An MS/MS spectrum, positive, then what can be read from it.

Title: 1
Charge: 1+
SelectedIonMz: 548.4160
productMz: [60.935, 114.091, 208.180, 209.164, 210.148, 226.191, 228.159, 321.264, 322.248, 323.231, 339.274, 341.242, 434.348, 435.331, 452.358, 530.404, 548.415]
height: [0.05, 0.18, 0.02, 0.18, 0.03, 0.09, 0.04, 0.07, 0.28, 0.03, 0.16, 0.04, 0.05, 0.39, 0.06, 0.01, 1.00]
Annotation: Best ion formula, uncertain: C30H54N5O4+. Estimated probability 0.57. It comes off at 4.4 min.

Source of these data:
Source given for the study: environmental samples
Acquired on: Q Exactive
Sample metadata: setting: GOSHIP cruise, Pacific, deep water (>500 m); material: deep seawater dissolved organic matter
Title: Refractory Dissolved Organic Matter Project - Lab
